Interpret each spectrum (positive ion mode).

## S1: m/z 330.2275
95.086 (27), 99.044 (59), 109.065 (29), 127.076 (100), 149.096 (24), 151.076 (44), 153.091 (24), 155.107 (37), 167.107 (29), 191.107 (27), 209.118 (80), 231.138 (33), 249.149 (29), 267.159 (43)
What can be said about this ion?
Likely formula C17H28O5 ([M+NH4]+, ion C17H32NO5+). tR 166 s.
Ranked candidates for C17H28O5 [M+NH4]+: Arteether, CCOC1OC2OC3(C)CCC4C(C)CCC(C1C)C24OO3, p=0.23 | none of these, p=0.77
Fragment ions: 95.086 C7H11+ | 99.044 C5H7O2+ | 109.065 C7H9O+ | 127.076 C7H11O2+ | 149.096 C10H13O+ | 151.076 C9H11O2+ | 153.091 C9H13O2+ | 155.107 C9H15O2+ | 167.107 C10H15O2+ | 231.138 C15H19O2+ (C2H13NO3 lost) | 249.149 C15H21O3+ (C2H11NO2 lost) | 267.159 C15H23O4+ (C2H9NO lost)

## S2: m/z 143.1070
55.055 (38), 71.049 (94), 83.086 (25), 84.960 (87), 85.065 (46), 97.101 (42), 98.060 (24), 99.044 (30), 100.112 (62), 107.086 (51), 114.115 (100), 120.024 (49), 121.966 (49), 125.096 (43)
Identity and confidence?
Best ion formula, uncertain: C8H15O2+. tR 164 s.

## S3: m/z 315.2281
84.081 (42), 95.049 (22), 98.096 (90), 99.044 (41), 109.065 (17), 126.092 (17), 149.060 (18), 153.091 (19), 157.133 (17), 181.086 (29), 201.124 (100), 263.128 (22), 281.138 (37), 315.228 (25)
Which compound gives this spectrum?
Best ion formula, uncertain: C16H31N2O4+. tR 162 s.
Fragment ions: 84.081 C5H10N+ | 95.049 C6H7O+ | 98.096 C6H12N+ | 99.044 C5H7O2+ | 109.065 C7H9O+ | 126.092 C7H12NO+ | 149.060 C9H9O2+ | 153.091 C9H13O2+ | 157.133 C8H17N2O+ | 201.124 C9H17N2O3+ | 315.228 C16H31N2O4+ (precursor)

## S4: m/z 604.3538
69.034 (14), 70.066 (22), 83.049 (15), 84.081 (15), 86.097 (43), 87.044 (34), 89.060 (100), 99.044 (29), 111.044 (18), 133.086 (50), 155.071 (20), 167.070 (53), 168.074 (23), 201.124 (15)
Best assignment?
Best ion formula, uncertain: C26H54NO14+. tR 163 s.
Fragment ions: 69.034 C4H5O+ | 83.049 C5H7O+ | 87.044 C4H7O2+ | 89.060 C4H9O2+ | 99.044 C5H7O2+ | 111.044 C6H7O2+ | 133.086 C6H13O3+ | 155.071 C8H11O3+ | 167.070 C9H11O3+

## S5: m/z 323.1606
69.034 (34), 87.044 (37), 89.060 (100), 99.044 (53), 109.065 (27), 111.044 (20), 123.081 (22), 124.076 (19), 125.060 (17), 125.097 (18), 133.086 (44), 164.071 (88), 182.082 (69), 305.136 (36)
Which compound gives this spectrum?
Best ion formula, uncertain: C16H23N2O5+. tR 164 s.
Fragment ions: 69.034 C4H5O+ | 87.044 C4H7O2+ | 89.060 C4H9O2+ | 99.044 C5H7O2+ | 109.065 C7H9O+ | 111.044 C6H7O2+ | 123.081 C8H11O+ | 124.076 C7H10NO+ | 125.060 C7H9O2+ | 125.097 C8H13O+ | 133.086 C6H13O3+ | 164.071 C9H10NO2+ | 182.082 C9H12NO3+

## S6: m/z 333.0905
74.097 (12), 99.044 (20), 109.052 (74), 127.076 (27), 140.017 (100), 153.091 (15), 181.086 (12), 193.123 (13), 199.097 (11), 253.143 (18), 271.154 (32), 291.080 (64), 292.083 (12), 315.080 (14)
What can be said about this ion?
Likely formula C16H16N2O4S ([M+H]+, ion C16H17N2O4S+). tR 162 s.
Ranked candidates for C16H16N2O4S [M+H]+: Acedapsone, CC(=O)Nc1ccc(S(=O)(=O)c2ccc(NC(C)=O)cc2)cc1, p=0.10 | none of these, p=0.90
Fragment ions: 99.044 C5H7O2+ | 109.052 C6H7NO+• | 127.076 C7H11O2+ | 140.017 C6H6NOS+ | 153.091 C9H13O2+ | 181.086 C10H13O3+ | 291.080 C14H15N2O3S+ (C2H2O lost) | 315.080 C16H15N2O3S+ (H2O lost)

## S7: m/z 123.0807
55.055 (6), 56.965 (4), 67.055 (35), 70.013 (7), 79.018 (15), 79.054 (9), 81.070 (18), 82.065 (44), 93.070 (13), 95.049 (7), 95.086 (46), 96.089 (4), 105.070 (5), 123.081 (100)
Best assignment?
Likely formula C8H10O ([M+H]+, ion C8H11O+). tR 167 s.
Fragment ions: 55.055 C4H7+ (C4H4O lost) | 67.055 C5H7+ (C3H4O lost) | 79.018 C5H3O+ (C3H8 lost) | 79.054 C6H7+ (C2H4O lost) | 81.070 C6H9+ (C2H2O lost) | 93.070 C7H9+ (CH2O lost) | 95.049 C6H7O+ (C2H4 lost) | 95.086 C7H11+ (CO lost) | 105.070 C8H9+ (H2O lost) | 123.081 C8H11O+ (precursor)

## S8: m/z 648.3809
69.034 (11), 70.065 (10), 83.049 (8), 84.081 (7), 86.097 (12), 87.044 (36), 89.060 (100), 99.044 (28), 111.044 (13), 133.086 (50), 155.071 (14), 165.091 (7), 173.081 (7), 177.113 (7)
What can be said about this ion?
Likely formula C28H54O15 ([M+NH4]+, ion C28H58NO15+). tR 166 s.
Fragment ions: 69.034 C4H5O+ | 83.049 C5H7O+ | 87.044 C4H7O2+ | 89.060 C4H9O2+ | 99.044 C5H7O2+ | 111.044 C6H7O2+ | 133.086 C6H13O3+ | 155.071 C8H11O3+ | 165.091 C10H13O2+ | 173.081 C8H13O4+ | 177.113 C8H17O4+

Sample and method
Sample origin: Homo sapiens
Instrument: Q Exactive
Study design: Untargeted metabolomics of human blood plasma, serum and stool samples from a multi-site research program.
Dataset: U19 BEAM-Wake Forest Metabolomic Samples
Tags: Serum, Plasma, Fecal
MassIVE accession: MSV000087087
